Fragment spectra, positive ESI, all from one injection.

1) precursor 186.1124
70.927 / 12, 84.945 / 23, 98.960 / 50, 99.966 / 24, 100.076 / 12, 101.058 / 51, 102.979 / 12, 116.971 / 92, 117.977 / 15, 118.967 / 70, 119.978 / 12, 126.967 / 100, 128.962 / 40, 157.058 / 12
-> Tentative composition C9H16NO3+. This spectrum alone may not be enough to confirm it. Much of the strong signal is not assigned to this ion. Retention time: 12.8 min.

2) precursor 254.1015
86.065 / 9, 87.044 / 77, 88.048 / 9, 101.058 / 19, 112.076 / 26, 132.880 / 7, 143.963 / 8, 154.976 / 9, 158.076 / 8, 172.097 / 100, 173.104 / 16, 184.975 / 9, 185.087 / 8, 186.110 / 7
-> [M+Na]+ of C10H17NO5; best candidate, uncertain: 2-[acetyl(2-acetyloxyethyl)amino]ethyl acetate, CC(=O)OCCN(CCOC(C)=O)C(C)=O. Confidence 0.59. Retention time: 12.9 min.
Candidates for C10H17NO5 [M+Na]+, with the chance of each: 2-[acetyl(2-acetyloxyethyl)amino]ethyl acetate, CC(=O)OCCN(CCOC(C)=O)C(C)=O: 0.59 | not listed: 0.41
Assigned peaks: 87.044: C4H7O2+ | 101.058: C5H9O2+ | 112.076: C6H10NO+ | 172.097: C8H14NO3+ (loss of C2H3NaO2)

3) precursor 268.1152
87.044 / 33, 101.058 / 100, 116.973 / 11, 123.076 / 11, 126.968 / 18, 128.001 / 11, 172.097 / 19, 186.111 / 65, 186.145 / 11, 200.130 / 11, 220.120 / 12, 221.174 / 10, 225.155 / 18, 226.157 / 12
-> Small ions: 87.044 C4H7O2+. Formula candidates: C13H18NO5+ 0.09. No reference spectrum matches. Retention time: 13.0 min.

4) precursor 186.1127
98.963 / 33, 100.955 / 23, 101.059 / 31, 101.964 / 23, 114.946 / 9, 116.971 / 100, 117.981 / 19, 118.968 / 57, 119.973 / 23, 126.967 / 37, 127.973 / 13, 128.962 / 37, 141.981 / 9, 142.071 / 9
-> Tentative composition C9H16NO3+. This spectrum alone may not be enough to confirm it. Much of the strong signal is not assigned to this ion. Retention time: 13.3 min.

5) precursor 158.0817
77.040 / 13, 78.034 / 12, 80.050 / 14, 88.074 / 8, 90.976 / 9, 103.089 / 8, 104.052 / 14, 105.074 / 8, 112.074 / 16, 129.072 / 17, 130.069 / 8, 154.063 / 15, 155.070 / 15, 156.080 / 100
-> Tentative composition C7H12NO3+. This scan alone may not settle the call. Much of the strong signal is not assigned to this ion. Retention time: 13.5 min.

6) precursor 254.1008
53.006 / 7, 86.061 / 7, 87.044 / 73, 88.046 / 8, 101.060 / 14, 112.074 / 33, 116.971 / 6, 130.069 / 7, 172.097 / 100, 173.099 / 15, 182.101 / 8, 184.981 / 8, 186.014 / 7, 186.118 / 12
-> [M+Na]+ of C10H17NO5; best candidate, uncertain: 2-[acetyl(2-acetyloxyethyl)amino]ethyl acetate, CC(=O)OCCN(CCOC(C)=O)C(C)=O. Confidence 0.61. Retention time: 13.5 min.
Candidates for C10H17NO5 [M+Na]+, with the chance of each: 2-[acetyl(2-acetyloxyethyl)amino]ethyl acetate, CC(=O)OCCN(CCOC(C)=O)C(C)=O: 0.61 | not listed: 0.39
Assigned peaks: 86.061: C4H8NO+ | 87.044: C4H7O2+ | 101.060: C5H9O2+ | 112.074: C4H11NNaO+ | 172.097: C8H14NO3+ (loss of C2H3NaO2) | 182.101: C6H16NO5+ (loss of C4HNa)

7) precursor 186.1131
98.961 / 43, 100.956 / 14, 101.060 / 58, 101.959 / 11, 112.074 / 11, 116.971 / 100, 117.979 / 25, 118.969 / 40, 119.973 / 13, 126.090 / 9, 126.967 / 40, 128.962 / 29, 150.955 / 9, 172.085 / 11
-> Tentative composition C9H16NO3+. This scan alone may not settle the call. Much of the strong signal is not assigned to this ion. Retention time: 13.9 min.

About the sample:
Source given for the study: environmental samples
MS platform: maXis
Preparation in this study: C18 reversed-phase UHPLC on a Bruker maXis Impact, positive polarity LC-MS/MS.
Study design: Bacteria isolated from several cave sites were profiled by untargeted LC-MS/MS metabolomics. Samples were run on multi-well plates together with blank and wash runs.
Material: bacterial isolate
Setting: cave
Dataset: Cave Bacteria Metabolic Profiling
Repository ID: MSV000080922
